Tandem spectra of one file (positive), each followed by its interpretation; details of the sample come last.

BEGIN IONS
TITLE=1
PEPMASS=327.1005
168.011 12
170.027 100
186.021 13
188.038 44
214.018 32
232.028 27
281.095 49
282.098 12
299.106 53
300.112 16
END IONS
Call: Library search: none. Candidate ion formulas, none certain: C14H19N2O5S+ (score 0.75, explains 85%). The first would be C14H18N2O5S as [M+H]+. Under C14H19N2O5S+: fragment formulas: 299.106 C13H19N2O4S+, 281.095 C13H17N2O3S+, 232.028 C8H10NO5S+, 214.018 C8H8NO4S+, 188.038 C7H10NO3S+, 186.021 C7H8NO3S+, 170.027 C7H8NO2S+, 168.011 C7H6NO2S+. Losses from the precursor: CO to 299.106, CH2O2 to 281.095. Retention time: 1.0 min.

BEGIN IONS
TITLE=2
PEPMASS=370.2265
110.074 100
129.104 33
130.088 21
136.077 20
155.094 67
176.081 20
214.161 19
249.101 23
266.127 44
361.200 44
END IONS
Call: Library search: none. No confident formula. Retention time: 2.3 min.

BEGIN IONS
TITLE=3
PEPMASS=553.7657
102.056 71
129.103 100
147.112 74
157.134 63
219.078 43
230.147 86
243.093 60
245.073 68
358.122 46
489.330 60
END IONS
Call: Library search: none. No confident formula. Small ions: 147.112 C6H15N2O2+, 129.103 C6H13N2O+, 102.056 C4H8NO2+. Retention time: 2.5 min.

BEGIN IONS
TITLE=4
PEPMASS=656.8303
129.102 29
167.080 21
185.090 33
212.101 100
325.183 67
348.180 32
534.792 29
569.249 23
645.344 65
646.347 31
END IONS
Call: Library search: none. No confident formula. Retention time: 2.6 min.

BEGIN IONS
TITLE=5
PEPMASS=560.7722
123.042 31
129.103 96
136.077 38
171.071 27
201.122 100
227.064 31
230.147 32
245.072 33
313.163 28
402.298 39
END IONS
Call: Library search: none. No confident formula. Small ions: 129.103 C6H13N2O+. Retention time: 2.6 min.

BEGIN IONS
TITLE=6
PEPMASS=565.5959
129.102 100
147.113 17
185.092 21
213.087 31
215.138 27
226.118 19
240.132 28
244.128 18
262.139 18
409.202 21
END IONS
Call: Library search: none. No confident formula. Retention time: 2.6 min.

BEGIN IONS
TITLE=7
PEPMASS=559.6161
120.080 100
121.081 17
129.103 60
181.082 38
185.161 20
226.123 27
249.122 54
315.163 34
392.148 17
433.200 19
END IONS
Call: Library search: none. No confident formula. Small ions: 129.103 C6H13N2O+, 120.080 C8H10N+. Retention time: 2.6 min.

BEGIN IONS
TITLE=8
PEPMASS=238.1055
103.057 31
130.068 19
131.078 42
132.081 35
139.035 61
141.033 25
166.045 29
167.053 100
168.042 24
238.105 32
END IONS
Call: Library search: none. No confident formula. Retention time: 2.7 min.

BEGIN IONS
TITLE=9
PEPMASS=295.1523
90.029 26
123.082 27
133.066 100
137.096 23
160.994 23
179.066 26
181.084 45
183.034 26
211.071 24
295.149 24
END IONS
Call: Tentative composition C16H23O5+. A better scan would help confirm this. Some main peaks are unassigned, so the spectrum may be mixed. Retention time: 3.0 min.

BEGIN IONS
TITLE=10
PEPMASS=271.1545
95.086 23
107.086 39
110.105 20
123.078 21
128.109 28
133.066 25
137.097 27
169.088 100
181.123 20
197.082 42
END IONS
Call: Tentative composition C14H23O5+. A better scan would help confirm this. Some main peaks are unassigned, so the spectrum may be mixed. Retention time: 3.6 min.

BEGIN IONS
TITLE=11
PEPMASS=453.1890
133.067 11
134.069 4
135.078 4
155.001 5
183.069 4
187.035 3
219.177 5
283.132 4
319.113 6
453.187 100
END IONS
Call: Tentative composition C24H30NaO7+. A better scan would help confirm this. Retention time: 4.5 min.

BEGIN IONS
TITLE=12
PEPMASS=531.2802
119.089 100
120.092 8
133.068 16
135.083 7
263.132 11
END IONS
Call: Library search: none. Candidate ion formulas, none certain: C23H47O11S+ (score 0.09, explains 86%). Retention time: 5.0 min.

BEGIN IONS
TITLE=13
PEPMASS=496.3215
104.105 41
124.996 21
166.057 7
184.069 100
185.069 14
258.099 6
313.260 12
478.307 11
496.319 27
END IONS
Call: Tentative composition C27H46NO7+. This spectrum alone may not be enough to confirm it. Some main peaks are unassigned, so the spectrum may be mixed. Retention time: 5.9 min.

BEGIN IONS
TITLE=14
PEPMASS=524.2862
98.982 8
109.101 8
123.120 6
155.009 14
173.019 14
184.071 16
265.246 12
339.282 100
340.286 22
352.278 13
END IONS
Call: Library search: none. No confident formula. Small ions: 109.101 C8H13+. Retention time: 6.0 min.

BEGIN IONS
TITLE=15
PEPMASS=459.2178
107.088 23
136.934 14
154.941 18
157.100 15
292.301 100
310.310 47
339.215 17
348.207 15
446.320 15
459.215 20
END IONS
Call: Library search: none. No confident formula. Retention time: 6.4 min.

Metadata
Organism or sample type: Homo sapiens
MS platform: maXis
Sample: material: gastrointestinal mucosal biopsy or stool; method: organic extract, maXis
Study: Human dataset
Accession: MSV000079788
